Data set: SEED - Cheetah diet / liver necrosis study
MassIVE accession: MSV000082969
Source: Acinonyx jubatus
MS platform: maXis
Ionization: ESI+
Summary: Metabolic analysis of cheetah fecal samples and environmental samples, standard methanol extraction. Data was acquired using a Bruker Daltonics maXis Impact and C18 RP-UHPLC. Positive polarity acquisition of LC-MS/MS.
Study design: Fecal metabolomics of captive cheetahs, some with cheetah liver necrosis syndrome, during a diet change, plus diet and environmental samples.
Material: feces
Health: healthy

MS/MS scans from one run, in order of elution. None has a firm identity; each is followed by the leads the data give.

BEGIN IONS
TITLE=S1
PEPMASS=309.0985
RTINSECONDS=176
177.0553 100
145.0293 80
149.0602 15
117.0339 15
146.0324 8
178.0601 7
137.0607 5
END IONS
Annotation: C15H17O7+; most likely C15H16O7 as [M+H]+. No structure assigned.
Peak formulas, by exact mass: 117.0339 = C8H5O+; 137.0607 = C8H9O2+; 145.0293 = C9H5O2+; 149.0602 = C9H9O2+; 177.0553 = C10H9O3+

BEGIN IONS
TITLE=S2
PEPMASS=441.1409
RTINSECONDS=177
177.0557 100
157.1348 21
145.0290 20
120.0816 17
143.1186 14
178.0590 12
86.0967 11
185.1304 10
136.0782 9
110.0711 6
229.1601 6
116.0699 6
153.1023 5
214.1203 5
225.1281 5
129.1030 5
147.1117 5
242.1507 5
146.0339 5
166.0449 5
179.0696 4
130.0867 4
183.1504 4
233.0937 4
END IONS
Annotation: Small ions: 120.0816 C8H10N+, 116.0699 C5H10NO2+, 86.0967 C5H12N+.

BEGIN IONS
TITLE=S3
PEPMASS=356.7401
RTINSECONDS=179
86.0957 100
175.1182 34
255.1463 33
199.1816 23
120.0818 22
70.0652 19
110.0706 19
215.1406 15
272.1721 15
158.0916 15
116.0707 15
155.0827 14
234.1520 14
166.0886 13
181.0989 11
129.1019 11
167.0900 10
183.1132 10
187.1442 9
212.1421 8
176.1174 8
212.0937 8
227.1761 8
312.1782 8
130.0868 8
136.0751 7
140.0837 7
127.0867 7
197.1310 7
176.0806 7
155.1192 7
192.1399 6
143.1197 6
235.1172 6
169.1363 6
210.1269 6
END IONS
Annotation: Small ions: 143.1197 C7H15N2O+, 120.0818 C8H10N+, 116.0707 C5H10NO2+, 86.0957 C5H12N+, 70.0652 C4H8N+.

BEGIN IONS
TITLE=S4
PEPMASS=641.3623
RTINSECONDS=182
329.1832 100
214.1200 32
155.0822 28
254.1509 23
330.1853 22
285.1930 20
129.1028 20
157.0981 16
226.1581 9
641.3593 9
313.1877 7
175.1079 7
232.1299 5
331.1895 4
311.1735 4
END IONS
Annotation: Tentatively CC(C)C(NC(=O)CN)C(=O)NCC(=O)NC(C(=O)N1CCCC1C(=O)NCC(=O)NC(C(=O)NCC(=O)O)C(C)C)C(C)C or a related isomer (C28H48N8O9, [M+H]+).
Chance of each structure for C28H48N8O9 [M+H]+: CC(C)C(NC(=O)CN)C(=O)NCC(=O)NC(C(=O)N1CCCC1C(=O)NCC(=O)NC(C(=O)NCC(=O)O)C(C)C)C(C)C: 0.60; other: 0.40
Peak formulas, by exact mass: 129.1028 = C6H13N2O+; 155.0822 = C7H11N2O2+; 157.0981 = C7H13N2O2+; 175.1079 = C7H15N2O3+; 214.1200 = C9H16N3O3+; 254.1509 = C12H20N3O3+; 285.1930 = C13H25N4O3+; 641.3593 = precursor

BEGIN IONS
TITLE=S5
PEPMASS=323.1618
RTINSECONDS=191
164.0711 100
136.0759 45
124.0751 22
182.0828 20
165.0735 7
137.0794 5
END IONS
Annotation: Ion formula probably C16H23N2O5+.
Peak formulas, by exact mass: 124.0751 = C7H10NO+; 136.0759 = C8H10NO+; 164.0711 = C9H10NO2+; 182.0828 = C9H12NO3+

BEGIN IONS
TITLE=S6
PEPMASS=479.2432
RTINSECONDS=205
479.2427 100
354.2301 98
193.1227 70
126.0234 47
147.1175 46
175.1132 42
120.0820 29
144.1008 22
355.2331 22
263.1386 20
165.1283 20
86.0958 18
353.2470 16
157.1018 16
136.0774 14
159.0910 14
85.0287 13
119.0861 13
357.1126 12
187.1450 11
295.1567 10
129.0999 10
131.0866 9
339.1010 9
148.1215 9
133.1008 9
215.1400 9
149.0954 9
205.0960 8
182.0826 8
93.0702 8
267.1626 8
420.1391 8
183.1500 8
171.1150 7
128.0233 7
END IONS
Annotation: Small ions: 157.1018 C12H13+, 147.1175 C11H15+, 136.0774 C8H10NO+, 131.0866 C10H11+, 120.0820 C8H10N+, 119.0861 C9H11+, 93.0702 C7H9+, 86.0958 C5H12N+, 85.0287 C4H5O2+.

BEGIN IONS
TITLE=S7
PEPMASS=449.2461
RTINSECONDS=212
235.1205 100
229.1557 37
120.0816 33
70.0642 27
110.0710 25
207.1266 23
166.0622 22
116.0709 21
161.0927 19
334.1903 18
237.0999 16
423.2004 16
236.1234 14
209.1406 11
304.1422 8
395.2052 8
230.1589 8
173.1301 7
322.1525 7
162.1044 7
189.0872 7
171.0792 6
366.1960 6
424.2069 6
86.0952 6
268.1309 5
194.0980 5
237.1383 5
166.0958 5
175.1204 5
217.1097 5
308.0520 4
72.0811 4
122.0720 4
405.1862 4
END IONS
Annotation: Probably not a sample metabolite as such: magnesium adduct ion, MgC17H37N4O8+.

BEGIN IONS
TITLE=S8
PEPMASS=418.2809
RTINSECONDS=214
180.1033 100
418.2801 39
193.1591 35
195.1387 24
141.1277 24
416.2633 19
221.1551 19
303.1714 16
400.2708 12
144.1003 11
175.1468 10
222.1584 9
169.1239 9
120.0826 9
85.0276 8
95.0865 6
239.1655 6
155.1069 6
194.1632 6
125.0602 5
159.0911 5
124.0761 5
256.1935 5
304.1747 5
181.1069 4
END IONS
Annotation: C21H40NO7+; most likely C21H39NO7 as [M+H]+. No structure assigned.
Peak formulas, by exact mass: 85.0276 = C4H5O2+; 95.0865 = C7H11+; 120.0826 = C8H10N+; 124.0761 = C7H10NO+; 125.0602 = C7H9O2+; 141.1277 = C9H17O+; 155.1069 = C9H15O2+; 169.1239 = C10H17O2+; 180.1033 = C10H14NO2+; 193.1591 = C13H21O+; 195.1387 = C12H19O2+; 221.1551 = C14H21O2+; 239.1655 = C14H23O3+; 256.1935 = C14H26NO3+; 400.2708 = C21H38NO6+ (H2O lost); 418.2801 = precursor
